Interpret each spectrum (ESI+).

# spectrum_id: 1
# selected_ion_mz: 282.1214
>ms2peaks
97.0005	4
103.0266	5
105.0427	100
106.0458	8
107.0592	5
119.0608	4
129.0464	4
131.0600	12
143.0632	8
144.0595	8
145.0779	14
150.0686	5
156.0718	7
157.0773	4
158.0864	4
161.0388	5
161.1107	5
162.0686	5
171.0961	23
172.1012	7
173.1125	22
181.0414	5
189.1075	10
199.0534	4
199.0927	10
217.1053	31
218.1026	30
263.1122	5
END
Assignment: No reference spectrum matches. Ranked ion formulas (unconfirmed): C11H16N5O4+ 0.10. Small ions: 131.0600 C8H7N2+. It comes off at 175 s.

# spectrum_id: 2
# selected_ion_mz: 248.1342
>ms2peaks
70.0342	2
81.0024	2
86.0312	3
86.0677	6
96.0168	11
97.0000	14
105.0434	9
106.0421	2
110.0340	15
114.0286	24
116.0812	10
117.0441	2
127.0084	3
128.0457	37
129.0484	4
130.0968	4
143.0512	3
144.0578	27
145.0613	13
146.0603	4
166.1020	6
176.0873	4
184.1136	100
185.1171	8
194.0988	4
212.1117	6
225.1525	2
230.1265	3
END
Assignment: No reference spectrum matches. Formula: undetermined. Small ions: 116.0812 C4H10N3O+, 110.0340 C4H4N3O+. It comes off at 163 s.

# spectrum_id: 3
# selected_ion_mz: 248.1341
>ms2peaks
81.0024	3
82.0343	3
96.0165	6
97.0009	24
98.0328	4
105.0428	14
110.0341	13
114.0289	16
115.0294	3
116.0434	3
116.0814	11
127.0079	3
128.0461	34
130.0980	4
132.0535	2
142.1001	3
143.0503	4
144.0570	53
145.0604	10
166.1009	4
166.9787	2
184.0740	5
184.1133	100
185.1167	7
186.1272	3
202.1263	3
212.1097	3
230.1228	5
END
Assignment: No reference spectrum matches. Formula: undetermined. Small ions: 116.0814 C4H10N3O+. It comes off at 166 s.

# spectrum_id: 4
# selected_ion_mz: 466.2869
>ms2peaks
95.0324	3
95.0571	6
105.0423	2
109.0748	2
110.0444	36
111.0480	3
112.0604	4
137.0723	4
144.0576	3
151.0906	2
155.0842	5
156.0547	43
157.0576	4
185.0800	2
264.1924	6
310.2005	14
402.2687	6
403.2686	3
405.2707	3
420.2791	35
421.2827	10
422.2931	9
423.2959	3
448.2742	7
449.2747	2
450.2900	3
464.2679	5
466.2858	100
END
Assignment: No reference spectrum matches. Formula: undetermined. Precursor loses H2O to 448.2742, CH2O2 to 420.2791, CH2O2 + H2O to 402.2687. It comes off at 196 s.

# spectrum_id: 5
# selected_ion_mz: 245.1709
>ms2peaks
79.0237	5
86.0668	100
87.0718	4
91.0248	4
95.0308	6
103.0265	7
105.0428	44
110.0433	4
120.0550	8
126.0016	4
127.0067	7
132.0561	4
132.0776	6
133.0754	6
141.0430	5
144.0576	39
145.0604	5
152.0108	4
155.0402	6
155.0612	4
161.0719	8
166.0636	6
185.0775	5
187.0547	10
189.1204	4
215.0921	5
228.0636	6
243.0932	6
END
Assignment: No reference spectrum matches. Formula: undetermined. It comes off at 144 s.

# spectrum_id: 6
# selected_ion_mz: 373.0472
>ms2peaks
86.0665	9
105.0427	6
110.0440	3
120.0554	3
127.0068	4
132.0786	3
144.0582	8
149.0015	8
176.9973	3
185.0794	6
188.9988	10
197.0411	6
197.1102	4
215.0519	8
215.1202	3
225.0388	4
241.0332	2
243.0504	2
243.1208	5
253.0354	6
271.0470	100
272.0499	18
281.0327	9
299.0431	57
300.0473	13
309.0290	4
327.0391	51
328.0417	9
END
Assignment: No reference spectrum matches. Ranked ion formulas (unconfirmed): C12H13N4O8S+ 0.13. It comes off at 169 s.

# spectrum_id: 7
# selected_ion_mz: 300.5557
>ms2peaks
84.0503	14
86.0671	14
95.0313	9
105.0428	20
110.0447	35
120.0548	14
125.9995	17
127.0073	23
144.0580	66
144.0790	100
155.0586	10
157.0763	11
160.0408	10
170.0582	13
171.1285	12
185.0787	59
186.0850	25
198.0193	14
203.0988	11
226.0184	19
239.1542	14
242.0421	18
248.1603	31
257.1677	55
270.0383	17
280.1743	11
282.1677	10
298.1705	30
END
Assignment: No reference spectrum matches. Formula: undetermined. It comes off at 161 s.

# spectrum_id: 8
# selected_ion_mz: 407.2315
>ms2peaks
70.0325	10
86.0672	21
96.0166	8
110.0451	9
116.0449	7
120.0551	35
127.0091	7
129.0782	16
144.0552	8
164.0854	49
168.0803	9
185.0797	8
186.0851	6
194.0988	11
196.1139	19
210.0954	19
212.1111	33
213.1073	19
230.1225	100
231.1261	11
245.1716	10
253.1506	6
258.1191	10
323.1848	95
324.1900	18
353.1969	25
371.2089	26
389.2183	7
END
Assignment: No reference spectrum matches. Formula: undetermined. Precursor loses 2 H2O to 371.2089. Small ions: 144.0552 C8H6N3+, 120.0551 C6H6N3+. It comes off at 148 s.

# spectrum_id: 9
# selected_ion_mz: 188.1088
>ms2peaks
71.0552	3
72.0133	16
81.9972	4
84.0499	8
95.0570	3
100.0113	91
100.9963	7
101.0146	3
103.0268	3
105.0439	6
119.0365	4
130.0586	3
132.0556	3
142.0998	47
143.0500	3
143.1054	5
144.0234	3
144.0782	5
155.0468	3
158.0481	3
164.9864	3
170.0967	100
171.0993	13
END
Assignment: Tentative composition C12H14NO+. It comes off at 172 s.

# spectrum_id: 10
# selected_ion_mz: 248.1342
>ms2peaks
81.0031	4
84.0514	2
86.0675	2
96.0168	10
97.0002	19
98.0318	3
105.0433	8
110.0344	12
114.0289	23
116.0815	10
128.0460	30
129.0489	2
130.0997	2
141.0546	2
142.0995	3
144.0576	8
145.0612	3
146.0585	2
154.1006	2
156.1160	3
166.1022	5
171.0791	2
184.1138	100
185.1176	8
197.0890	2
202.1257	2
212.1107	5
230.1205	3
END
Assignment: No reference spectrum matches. Formula: undetermined. Small ions: 116.0815 C4H10N3O+. It comes off at 161 s.

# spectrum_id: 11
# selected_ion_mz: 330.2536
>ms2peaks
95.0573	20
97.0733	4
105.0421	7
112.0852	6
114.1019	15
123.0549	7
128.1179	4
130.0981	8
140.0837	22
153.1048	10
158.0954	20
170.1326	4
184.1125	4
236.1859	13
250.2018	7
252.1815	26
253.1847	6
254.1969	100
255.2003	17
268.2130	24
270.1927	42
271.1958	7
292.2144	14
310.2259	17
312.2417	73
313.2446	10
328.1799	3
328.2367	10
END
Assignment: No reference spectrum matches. Formula: undetermined. Precursor loses H2O to 312.2417. Small ions: 114.1019 C5H12N3+. It comes off at 189 s.

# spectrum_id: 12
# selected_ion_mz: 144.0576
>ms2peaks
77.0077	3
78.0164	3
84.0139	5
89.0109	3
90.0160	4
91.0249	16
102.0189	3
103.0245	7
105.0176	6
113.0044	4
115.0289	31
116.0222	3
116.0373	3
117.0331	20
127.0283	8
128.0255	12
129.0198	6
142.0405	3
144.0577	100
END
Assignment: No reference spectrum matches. Formula: undetermined. It comes off at 143 s.

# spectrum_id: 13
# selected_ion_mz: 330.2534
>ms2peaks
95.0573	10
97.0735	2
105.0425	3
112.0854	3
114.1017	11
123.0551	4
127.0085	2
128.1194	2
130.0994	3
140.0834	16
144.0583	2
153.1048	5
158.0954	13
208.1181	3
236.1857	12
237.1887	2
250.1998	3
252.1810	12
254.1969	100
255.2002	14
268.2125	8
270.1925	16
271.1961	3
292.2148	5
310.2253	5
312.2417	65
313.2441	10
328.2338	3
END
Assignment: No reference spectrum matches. Formula: undetermined. Precursor loses H2O to 312.2417. Small ions: 114.1017 C5H12N3+. It comes off at 188 s.

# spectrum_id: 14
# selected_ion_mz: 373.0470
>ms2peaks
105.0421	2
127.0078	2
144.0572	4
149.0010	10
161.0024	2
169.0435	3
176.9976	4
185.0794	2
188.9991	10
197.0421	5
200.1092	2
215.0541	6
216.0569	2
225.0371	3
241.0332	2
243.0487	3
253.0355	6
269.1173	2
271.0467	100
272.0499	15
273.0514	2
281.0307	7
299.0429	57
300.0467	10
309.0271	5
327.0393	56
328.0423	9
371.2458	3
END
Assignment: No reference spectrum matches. Ranked ion formulas (unconfirmed): C15H14N2NaO6S+ 0.15. Precursor loses CH2O2 to 327.0393. It comes off at 163 s.

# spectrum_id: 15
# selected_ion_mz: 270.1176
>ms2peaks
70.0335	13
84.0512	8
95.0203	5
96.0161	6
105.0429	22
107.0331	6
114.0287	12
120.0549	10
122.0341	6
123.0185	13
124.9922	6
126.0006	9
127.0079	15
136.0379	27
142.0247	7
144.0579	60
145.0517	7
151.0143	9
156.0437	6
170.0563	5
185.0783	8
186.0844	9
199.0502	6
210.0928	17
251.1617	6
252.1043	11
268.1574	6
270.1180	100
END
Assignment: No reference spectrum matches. Formula: undetermined. Small ions: 123.0185 C5H3N2O2+, 122.0341 C5H4N3O+, 120.0549 C6H6N3+, 107.0331 C3H7O4+. It comes off at 159 s.

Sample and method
Sample origin: Boletus fibrillosus
MS platform: impact HD
Setting: wild collected, mushroom festival, rural
Extract: methanol
Material: mushroom fruiting body tissue
Project: Mount Pisgah Mushrooms 2019 Samples
